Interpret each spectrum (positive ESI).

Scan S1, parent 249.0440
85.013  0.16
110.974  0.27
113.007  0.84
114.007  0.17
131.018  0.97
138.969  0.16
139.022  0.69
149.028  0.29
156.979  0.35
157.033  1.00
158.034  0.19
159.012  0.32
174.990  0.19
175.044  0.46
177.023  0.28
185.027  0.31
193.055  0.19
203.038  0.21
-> Neutral losses: CH2O2 to 203.038, CH2O2 + H2O to 185.027, C2H2O3 to 175.044. Formula candidates: C9H13O6S+ (score 0.20, explains 82%). tR 0.3 min.

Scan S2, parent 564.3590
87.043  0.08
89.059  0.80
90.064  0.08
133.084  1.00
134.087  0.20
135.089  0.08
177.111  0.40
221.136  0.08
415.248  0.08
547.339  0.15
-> Ion formula probably C24H54NO13+. This ion alone may not settle the call. tR 3.3 min.

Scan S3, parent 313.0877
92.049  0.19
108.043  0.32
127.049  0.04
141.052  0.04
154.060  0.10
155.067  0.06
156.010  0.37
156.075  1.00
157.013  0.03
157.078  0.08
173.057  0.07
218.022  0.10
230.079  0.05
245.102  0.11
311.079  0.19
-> Ion formula probably C12H15N4O4S+. The selected precursor is its M+2 isotope peak. tR 3.9 min.

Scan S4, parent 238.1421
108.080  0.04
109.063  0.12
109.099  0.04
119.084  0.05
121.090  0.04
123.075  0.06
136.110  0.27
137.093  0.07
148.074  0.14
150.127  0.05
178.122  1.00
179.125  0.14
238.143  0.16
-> Neutral losses: C2H4O2 to 178.122. Formula candidates: C13H20NO3+ (score 0.14, explains 39%). tR 4.9 min.

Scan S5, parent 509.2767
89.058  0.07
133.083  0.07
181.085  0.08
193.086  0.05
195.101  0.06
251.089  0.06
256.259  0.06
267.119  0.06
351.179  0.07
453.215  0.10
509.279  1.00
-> Ion formula probably C29H43NaO4P+. This ion alone may not settle the call. tR 7.6 min.

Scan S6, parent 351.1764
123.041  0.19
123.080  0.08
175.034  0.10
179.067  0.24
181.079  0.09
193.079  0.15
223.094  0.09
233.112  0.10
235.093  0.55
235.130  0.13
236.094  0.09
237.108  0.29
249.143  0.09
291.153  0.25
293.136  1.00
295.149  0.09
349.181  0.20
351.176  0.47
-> Likely formula C17H28O6 ([M+Na]+, ion C17H28NaO6+). A better scan would help confirm this. tR 10.2 min.
Annotated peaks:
351.176: C17H28NaO6+ (precursor)
293.136: C14H22NaO5+ loss of C3H6O
235.130: C12H20NaO3+
235.093: C11H16NaO4+
223.094: C10H16NaO4+

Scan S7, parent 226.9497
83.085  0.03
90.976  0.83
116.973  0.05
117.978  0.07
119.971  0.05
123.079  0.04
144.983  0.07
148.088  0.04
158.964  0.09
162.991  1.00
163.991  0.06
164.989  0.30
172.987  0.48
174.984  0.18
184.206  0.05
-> Reads as salt cluster ion (C3H3O6Na4+). tR 12.2 min.

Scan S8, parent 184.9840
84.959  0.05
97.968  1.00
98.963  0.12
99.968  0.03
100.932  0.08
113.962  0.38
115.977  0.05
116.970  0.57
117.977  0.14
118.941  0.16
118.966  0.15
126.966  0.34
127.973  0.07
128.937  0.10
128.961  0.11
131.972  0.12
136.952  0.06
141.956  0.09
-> Likely inorganic or metal-containing ion. tR 12.3 min.

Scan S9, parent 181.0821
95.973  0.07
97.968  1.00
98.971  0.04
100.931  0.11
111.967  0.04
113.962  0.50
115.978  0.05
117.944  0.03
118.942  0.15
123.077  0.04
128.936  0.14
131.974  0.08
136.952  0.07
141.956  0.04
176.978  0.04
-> Likely inorganic or metal-containing ion. tR 12.5 min.

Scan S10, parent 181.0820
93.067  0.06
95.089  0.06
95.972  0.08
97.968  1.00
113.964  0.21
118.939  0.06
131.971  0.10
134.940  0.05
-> Likely inorganic or metal-containing ion. tR 13.0 min.

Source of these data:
Source given for the study: fish gut microbiome
MS platform: maXis
Method: maXis LC-MS/MS
Material: gut microbiome culture with seaweed
Data set: Seaweed Digestion Cultures
Tags: fish, seaweed, metabolomics
MassIVE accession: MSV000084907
